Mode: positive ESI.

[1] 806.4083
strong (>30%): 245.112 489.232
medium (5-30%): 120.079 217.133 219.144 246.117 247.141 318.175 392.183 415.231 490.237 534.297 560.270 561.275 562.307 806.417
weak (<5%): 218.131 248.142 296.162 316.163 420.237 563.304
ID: [M+H]+ of C41H55N7O10; a weak lead is CC(NC(=O)C(NC(=O)C(N)Cc1ccccc1)C(C)C)C(=O)N1CCCC1C(=O)NC(Cc1ccccc1)C(=O)N1CCCC1C(=O)NC(CCC(=O)O)C(=O)O or something close to it. RT = 236 s.
Peak assignments: 120.079 C8H10N+; 217.133 C13H17N2O+; 219.144 C8H19N4O3+; 247.141 C14H19N2O2+; 296.162 C19H22NO2+; 316.163 C17H22N3O3+; 318.175 C12H24N5O5+
Chance of each structure for C41H55N7O10 [M+H]+: CC(NC(=O)C(NC(=O)C(N)Cc1ccccc1)C(C)C)C(=O)N1CCCC1C(=O)NC(Cc1ccccc1)C(=O)N1CCCC1C(=O)NC(CCC(=O)O)C(=O)O 58%; something else 42%

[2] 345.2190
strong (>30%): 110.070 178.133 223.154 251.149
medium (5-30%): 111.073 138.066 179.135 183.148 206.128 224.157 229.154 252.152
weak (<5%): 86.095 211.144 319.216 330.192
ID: Likely magnesium adduct ion: MgC13H34N2O5Na+. RT = 237 s

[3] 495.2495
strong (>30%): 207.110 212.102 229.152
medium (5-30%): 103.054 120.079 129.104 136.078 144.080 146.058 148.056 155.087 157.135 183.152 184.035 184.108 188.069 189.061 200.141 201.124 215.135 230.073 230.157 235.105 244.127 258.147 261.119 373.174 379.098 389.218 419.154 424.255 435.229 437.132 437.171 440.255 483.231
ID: Fragments with one fitting formula: 144.080 C10H10N+, 103.054 C8H7+. No confident formula. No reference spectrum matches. RT = 238 s

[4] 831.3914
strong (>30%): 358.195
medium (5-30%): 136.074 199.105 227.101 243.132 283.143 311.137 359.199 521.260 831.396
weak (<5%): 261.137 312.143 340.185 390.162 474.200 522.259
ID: [M+H]+ of C43H54N6O11; a weak lead is CC(C)CC(NC(=O)C(CCC(=O)O)NC(=O)C1CCCN1C(=O)C(Cc1ccc(O)cc1)NC(=O)C(Cc1ccccc1)NC(=O)C(N)Cc1ccc(O)cc1)C(=O)O or something close to it. Likely class: Polypeptides. RT = 251 s.
Peak assignments: 136.074 C8H10NO+; 199.105 C9H15N2O3+; 283.143 C17H19N2O2+; 311.137 C18H19N2O3+; 390.162 C19H24N3O6+
Chance of each structure for C43H54N6O11 [M+H]+: CC(C)CC(NC(=O)C(CCC(=O)O)NC(=O)C1CCCN1C(=O)C(Cc1ccc(O)cc1)NC(=O)C(Cc1ccccc1)NC(=O)C(N)Cc1ccc(O)cc1)C(=O)O 38%; something else 62%

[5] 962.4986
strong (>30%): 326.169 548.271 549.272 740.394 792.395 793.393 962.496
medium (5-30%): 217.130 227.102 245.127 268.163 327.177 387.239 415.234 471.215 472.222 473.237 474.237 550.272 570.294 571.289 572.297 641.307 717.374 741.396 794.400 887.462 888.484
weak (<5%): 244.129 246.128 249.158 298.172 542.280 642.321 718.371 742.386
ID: Likely formula C48H67N9O12 ([M+H]+, ion C48H68N9O12+). RT = 257 s.
Peak assignments: 227.102 C11H11N6+; 245.127 C14H17N2O2+; 249.158 C14H21N2O2+; 268.163 C13H22N3O3+; 887.462 C46H63N8O10+ (loss of C2H5NO2); 888.484 C46H66N9O9+ (loss of C2H2O3); 962.496 C48H68N9O12+ precursor
Chance of each structure for C48H67N9O12 [M+H]+: CC(NC(=O)C(N)C(C)C)C(=O)N1CCCC1C(=O)NC(Cc1ccccc1)C(=O)N1CCCC1C(=O)NC(CCC(=O)O)C(=O)NC(C(=O)NC(Cc1ccccc1)C(=O)NCC(=O)O)C(C)C (in silico) 14%; something else 86%

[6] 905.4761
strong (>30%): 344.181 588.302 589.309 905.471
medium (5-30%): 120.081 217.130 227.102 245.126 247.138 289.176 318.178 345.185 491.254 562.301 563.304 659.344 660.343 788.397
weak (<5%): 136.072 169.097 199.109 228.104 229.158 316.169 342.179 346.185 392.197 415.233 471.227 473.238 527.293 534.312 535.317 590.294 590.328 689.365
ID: [M+H]+ of C46H64N8O11; a weak lead is CC(NC(=O)C(NC(=O)C(N)Cc1ccccc1)C(C)C)C(=O)N1CCCC1C(=O)NC(Cc1ccccc1)C(=O)N1CCCC1C(=O)NC(CCC(=O)O)C(=O)NC(C(=O)O)C(C)C or something close to it. RT = 257 s.
Peak assignments: 245.126 C14H17N2O2+; 318.178 C17H24N3O3+; 905.471 C46H65N8O11+ precursor
Chance of each structure for C46H64N8O11 [M+H]+: CC(NC(=O)C(NC(=O)C(N)Cc1ccccc1)C(C)C)C(=O)N1CCCC1C(=O)NC(Cc1ccccc1)C(=O)N1CCCC1C(=O)NC(CCC(=O)O)C(=O)NC(C(=O)O)C(C)C 64%; something else 36%

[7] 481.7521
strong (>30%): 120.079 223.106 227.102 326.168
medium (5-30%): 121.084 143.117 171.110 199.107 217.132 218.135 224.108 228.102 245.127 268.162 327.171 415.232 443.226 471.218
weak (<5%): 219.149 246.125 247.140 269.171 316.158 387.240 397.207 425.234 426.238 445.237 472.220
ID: Fragments with one fitting formula: 143.117 C7H15N2O+, 120.079 C8H10N+. Possible markers: 120.079 (phenylalanine immonium). No confident formula. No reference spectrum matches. RT = 257 s

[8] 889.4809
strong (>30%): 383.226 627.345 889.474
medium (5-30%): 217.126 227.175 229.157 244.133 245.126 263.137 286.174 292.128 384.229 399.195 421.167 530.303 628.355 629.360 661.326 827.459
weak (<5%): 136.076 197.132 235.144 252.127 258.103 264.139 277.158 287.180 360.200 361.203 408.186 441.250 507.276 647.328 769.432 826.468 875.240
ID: [M+H]+ of C46H64N8O10; a weak lead is CCC(C)C(NC(=O)C1CCCN1C(=O)CNC(=O)C1CCCN1C(=O)C(Cc1ccccc1)NC(=O)C1CCCN1C(=O)C(Cc1ccc(O)cc1)NC(=O)C(N)C(C)C)C(=O)O or something close to it. RT = 257 s.
Peak assignments: 217.126 C8H17N4O3+; 229.157 C16H21O+; 235.144 C13H19N2O2+; 245.126 C14H17N2O2+; 252.127 C7H18N5O5+; 258.103 C5H16N5O7+; 263.137 C14H19N2O3+; 889.474 C46H65N8O10+ precursor
Chance of each structure for C46H64N8O10 [M+H]+: CCC(C)C(NC(=O)C1CCCN1C(=O)CNC(=O)C1CCCN1C(=O)C(Cc1ccccc1)NC(=O)C1CCCN1C(=O)C(Cc1ccc(O)cc1)NC(=O)C(N)C(C)C)C(=O)O 38%; something else 62%

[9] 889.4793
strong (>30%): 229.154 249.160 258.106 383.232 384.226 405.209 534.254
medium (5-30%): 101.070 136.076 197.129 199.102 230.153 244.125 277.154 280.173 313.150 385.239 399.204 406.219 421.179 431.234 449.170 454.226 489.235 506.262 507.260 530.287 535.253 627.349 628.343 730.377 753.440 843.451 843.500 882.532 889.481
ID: [M+H]+ of C46H64N8O10; a weak lead is CCC(C)C(NC(=O)C1CCCN1C(=O)CNC(=O)C1CCCN1C(=O)C(Cc1ccccc1)NC(=O)C1CCCN1C(=O)C(Cc1ccc(O)cc1)NC(=O)C(N)C(C)C)C(=O)O or something close to it. This scan alone may not settle the call. RT = 263 s.
Peak assignments: 101.070 C4H9N2O+; 197.129 C15H17+; 229.154 C11H21N2O3+; 230.153 C15H20NO+; 244.125 C8H16N6O3+•; 249.160 C19H21+; 889.481 C46H65N8O10+ precursor
Chance of each structure for C46H64N8O10 [M+H]+: CCC(C)C(NC(=O)C1CCCN1C(=O)CNC(=O)C1CCCN1C(=O)C(Cc1ccccc1)NC(=O)C1CCCN1C(=O)C(Cc1ccc(O)cc1)NC(=O)C(N)C(C)C)C(=O)O 34%; something else 66%

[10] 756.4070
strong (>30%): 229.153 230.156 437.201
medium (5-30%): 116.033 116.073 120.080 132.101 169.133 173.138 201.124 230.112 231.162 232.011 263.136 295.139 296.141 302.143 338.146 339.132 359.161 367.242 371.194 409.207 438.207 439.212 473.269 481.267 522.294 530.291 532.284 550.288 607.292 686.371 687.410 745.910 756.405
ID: Fragments with one fitting formula: 169.133 C9H17N2O+, 120.080 C8H10N+, 116.033 C4H6NO3+. No confident formula. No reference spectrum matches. RT = 271 s

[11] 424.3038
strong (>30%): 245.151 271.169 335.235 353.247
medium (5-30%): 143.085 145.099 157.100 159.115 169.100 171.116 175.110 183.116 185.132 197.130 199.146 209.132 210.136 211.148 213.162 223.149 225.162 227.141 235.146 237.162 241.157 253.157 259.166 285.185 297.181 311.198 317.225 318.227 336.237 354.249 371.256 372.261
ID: [M+NH4]+ of C24H38O5; best candidate, uncertain: 7-Ketodeoxycholic acid, CC(CCC(=O)O)C1CCC2C3C(=O)CC4CC(O)CCC4(C)C3CC(O)C12C. RT = 306 s.
Peak assignments: 143.085 C11H11+; 145.099 C11H13+; 157.100 C12H13+; 159.115 C12H15+; 169.100 C13H13+; 171.116 C13H15+; 175.110 C12H15O+; 183.116 C14H15+; 185.132 C14H17+; 197.130 C15H17+; 199.146 C15H19+; 209.132 C16H17+; 213.162 C16H21+; 225.162 C17H21+; 227.141 C16H19O+; 311.198 C21H27O2+; 335.235 C24H31O+ (loss of H11NO4); 353.247 C24H33O2+ (loss of H9NO3); 371.256 C24H35O3+ (loss of 2 H2O + NH3)
Chance of each structure for C24H38O5 [M+NH4]+: 7-Ketodeoxycholic acid, CC(CCC(=O)O)C1CCC2C3C(=O)CC4CC(O)CCC4(C)C3CC(O)C12C 64%; something else 36%

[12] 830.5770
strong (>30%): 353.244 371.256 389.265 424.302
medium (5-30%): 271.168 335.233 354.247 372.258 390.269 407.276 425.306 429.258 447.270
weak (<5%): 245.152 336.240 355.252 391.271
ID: [2M+NH4]+ of C24H38O5, probably 3-alpha-7-beta-12-keto, CC(CCC(=O)O)C1CCC2C3C(O)CC4CC(O)CCC4(C)C3CC(=O)C12C. This ion alone may not settle the call. RT = 307 s.
Peak assignments: 245.152 C16H21O2+; 271.168 C18H23O2+; 335.233 C24H31O+; 353.244 C24H33O2+; 371.256 C24H35O3+; 389.265 C24H37O4+; 407.276 C24H39O5+; 424.302 C24H42NO5+; 429.258 C26H37O5+; 447.270 C26H39O6+

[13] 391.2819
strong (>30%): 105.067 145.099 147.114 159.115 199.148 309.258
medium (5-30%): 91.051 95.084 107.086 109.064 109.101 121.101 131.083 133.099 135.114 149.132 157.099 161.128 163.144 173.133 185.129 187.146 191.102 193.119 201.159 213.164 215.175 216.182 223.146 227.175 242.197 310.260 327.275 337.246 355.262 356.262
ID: [M+H]+ of C24H38O4; best candidate, uncertain: 12-Ketolithocholic acid, CC(CCC(=O)O)C1CCC2C3CCC4CC(O)CCC4(C)C3CC(=O)C12C. RT = 358 s

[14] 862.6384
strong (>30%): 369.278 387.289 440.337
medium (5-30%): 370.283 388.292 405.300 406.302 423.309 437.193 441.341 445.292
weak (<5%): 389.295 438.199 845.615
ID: Ion formula probably C50H88NO10+. This ion alone may not settle the call. RT = 369 s.
Peak assignments: 387.289 C28H37N+•; 405.300 C28H39NO+•; 437.193 C26H29O6+; 440.337 C33H44+•; 445.292 C27H41O5+

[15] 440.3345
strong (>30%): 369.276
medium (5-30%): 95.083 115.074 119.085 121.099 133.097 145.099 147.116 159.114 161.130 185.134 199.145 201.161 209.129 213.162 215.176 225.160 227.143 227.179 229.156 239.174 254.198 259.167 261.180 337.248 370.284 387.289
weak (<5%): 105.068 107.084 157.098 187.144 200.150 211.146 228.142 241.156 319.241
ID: [M+NH4]+ of C25H42O5; probably Cholic Acid, Methyl Ester, COC(=O)CCC(C)C1CCC2C3C(O)CC4CC(O)CCC4(C)C3CC(O)C12C or a near isomer. Likely class: Steroids and steroid derivatives. RT = 371 s.
Peak assignments: 107.084 C8H11+; 115.074 C6H11O2+; 119.085 C9H11+; 121.099 C9H13+; 145.099 C11H13+; 147.116 C11H15+; 159.114 C12H15+; 199.145 C15H19+; 201.161 C15H21+; 209.129 C16H17+; 211.146 C16H19+; 213.162 C16H21+; 215.176 C16H23+; 225.160 C17H21+; 229.156 C16H21O+; 241.156 C17H21O+; 337.248 C24H33O+; 369.276 C25H37O2+ (loss of H9NO3); 370.284 C25H38O2+•
Chance of each structure for C25H42O5 [M+NH4]+: Cholic Acid, Methyl Ester, COC(=O)CCC(C)C1CCC2C3C(O)CC4CC(O)CCC4(C)C3CC(O)C12C 9%; COC(=O)CCC(C)C1CC(O)C2C3C(O)CC4CC(O)CCC4(C)C3CCC12C 6%; something else 85%

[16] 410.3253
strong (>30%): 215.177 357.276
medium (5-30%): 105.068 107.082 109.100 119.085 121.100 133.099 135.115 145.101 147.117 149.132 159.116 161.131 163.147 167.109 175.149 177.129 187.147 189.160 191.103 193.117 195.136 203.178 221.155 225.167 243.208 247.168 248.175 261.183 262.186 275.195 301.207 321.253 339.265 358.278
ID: [M+NH4]+ of C24H40O4; a weak lead is Deoxycholic acid, CC(CCC(=O)O)C1CCC2C3CCC4CC(O)CCC4(C)C3CC(O)C12C or something close to it. Likely class: Steroids and steroid derivatives. RT = 373 s.
Peak assignments: 109.100 C8H13+; 119.085 C9H11+; 121.100 C9H13+; 133.099 C10H13+; 135.115 C10H15+; 145.101 C11H13+; 149.132 C11H17+; 159.116 C12H15+; 161.131 C12H17+; 163.147 C12H19+; 187.147 C14H19+; 195.136 C12H19O2+; 203.178 C15H23+; 215.177 C16H23+; 321.253 C24H33+ (loss of H11NO4); 339.265 C24H35O+ (loss of H9NO3); 357.276 C24H37O2+ (loss of 2 H2O + NH3)
Chance of each structure for C24H40O4 [M+NH4]+: Hyodeoxycholic acid, CC(CCC(=O)O)C1CCC2C3CC(O)C4CC(O)CCC4(C)C3CCC12C 11%; Deoxycholic acid, CC(CCC(=O)O)C1CCC2C3CCC4CC(O)CCC4(C)C3CC(O)C12C 7%; Avideoxycholic acid, CC(CCC(=O)O)C1C(O)CC2C3CCC4CC(O)CCC4(C)C3CCC21C 4%; 1beta,3alpha-Dihydroxy-5beta-cholan-24-oic Acid, CC(CCC(=O)O)C1CCC2C3CCC4CC(O)CC(O)C4(C)C3CCC12C 3%; something else 75%

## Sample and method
Source: Mus musculus
Mass spectrometer: maXis
Preparation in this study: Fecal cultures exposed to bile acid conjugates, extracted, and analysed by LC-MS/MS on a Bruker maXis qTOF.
Material: fecal culture
Dose: 50 uM
Method: LC-MS maXis
Treatment: Ile-conjugated bile acid
Title: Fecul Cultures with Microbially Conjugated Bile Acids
Tags: Bile acid
Repository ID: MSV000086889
